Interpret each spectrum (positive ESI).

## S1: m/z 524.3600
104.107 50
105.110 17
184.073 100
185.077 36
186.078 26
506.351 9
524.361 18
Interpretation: Best ion formula, uncertain: C26H53NO7P+. What was isolated is the M+2 isotope of that ion. (p = 0.75). Retention time: 18.7 min.

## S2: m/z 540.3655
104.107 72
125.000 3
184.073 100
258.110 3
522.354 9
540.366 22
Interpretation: Fragment formulas: 184.073 C5H15NO4P+, 104.107 C5H14NO+. Ion C26H55NO8P+, likely [M+H]+ of C26H54NO8P; structure open. Likely class: Glycerophospholipids. (p = 0.91). Retention time: 18.9 min.

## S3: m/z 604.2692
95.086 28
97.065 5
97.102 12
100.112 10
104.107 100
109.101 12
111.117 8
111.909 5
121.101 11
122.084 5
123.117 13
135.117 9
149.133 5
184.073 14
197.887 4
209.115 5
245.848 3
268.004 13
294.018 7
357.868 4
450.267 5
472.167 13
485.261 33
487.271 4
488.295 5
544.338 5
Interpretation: Small ions: 123.117 C9H15+, 104.107 C5H14NO+, 95.086 C7H11+. Retention time: 18.9 min.

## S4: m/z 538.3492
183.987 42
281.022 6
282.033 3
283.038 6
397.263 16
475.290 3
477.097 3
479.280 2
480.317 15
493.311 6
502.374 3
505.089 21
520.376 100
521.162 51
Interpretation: Best ion formula, uncertain: C26H53NO8P+. Much of the strong signal is not assigned to this ion. Retention time: 19.0 min.

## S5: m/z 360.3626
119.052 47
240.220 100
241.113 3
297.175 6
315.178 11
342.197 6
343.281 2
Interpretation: Composition C25H46N+; not identified further. A better scan would help confirm this. Much of the strong signal is not assigned to this ion. Retention time: 19.1 min.

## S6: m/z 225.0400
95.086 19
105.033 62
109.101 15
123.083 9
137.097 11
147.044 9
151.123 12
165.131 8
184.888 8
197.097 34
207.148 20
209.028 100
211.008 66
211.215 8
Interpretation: No annotation. Retention time: 19.3 min.

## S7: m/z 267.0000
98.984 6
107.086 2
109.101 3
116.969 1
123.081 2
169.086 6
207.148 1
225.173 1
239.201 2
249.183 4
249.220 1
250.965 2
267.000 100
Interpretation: Likely inorganic or metal-containing ion. A better scan would help confirm this. (p = 0.78). Retention time: 19.5 min.

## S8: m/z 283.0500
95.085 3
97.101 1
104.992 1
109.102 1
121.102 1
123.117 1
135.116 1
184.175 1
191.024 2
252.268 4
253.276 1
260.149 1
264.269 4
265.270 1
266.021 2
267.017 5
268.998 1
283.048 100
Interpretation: Small ions: 97.101 C7H13+. Retention time: 19.5 min.

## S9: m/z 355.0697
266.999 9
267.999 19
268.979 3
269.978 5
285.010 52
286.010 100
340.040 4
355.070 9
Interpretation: Likely siloxane background ion. A better scan would help confirm this. (p = 0.93). Retention time: 19.8 min.

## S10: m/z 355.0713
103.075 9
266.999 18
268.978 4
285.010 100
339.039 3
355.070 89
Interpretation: Likely siloxane background ion. (p = 0.95). Retention time: 19.9 min.

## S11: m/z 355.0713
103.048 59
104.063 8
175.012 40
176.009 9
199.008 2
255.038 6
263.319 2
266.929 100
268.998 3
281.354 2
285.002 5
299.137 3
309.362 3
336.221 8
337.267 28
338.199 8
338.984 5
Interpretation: Likely siloxane background ion. A better scan would help confirm this. (p = 0.93). Retention time: 19.9 min.

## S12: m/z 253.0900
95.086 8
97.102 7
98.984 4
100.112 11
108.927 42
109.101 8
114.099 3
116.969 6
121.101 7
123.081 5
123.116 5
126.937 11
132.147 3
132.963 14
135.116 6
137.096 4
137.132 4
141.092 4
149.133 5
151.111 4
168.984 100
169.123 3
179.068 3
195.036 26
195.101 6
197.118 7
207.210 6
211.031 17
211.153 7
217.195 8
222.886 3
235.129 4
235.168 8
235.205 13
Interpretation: Small ions: 109.101 C8H13+, 97.102 C7H13+, 95.086 C7H11+. Retention time: 20.1 min.

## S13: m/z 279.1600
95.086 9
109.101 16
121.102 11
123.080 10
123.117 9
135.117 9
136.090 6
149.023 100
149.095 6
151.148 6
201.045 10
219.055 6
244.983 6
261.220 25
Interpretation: Peaks explained: 149.023 C8H5O3+, 109.101 C8H13+. Ion C16H23O4+, likely [M+H]+ of C16H22O4; structure open. Likely class: Benzene and substituted derivatives. (p = 0.91). Retention time: 20.2 min.
Structure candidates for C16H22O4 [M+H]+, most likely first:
  Dibutyl phthalate, CCCCOC(=O)c1ccccc1C(=O)OCCCC: 30%
  Diisobutyl phthalate, CC(C)COC(=O)c1ccccc1C(=O)OCC(C)C: 7%
  MEHP, CCCCC(CC)COC(=O)c1ccccc1C(=O)O: 5%
  not listed: 58%

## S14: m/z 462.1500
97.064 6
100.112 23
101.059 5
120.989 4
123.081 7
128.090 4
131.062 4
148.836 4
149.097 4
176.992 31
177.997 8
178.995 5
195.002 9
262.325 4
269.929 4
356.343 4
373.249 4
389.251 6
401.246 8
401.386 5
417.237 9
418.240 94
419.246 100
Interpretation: Small ions: 123.081 C8H11O+, 100.112 C6H14N+. Retention time: 20.2 min.

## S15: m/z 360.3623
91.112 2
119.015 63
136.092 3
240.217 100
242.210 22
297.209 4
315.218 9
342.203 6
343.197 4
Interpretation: Composition C25H46N+; not identified further. A better scan would help confirm this. Retention time: 20.3 min.

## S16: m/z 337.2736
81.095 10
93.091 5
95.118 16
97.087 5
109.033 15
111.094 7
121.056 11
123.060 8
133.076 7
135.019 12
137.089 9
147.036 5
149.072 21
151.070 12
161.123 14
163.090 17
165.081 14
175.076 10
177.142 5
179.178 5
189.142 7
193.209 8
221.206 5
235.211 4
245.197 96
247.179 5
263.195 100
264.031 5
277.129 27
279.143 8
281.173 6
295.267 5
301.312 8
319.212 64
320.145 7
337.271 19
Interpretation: Composition C21H37O3+; not identified further. A better scan would help confirm this. Much of the strong signal is not assigned to this ion. Retention time: 20.3 min.

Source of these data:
Organism or sample type: Mus musculus
MS platform: LTQ Orbitrap Velos
Time: 2 days
Material: lung
Method: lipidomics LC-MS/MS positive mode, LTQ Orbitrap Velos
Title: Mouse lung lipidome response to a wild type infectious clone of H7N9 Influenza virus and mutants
Tags: omics, lipidomics, H7N9
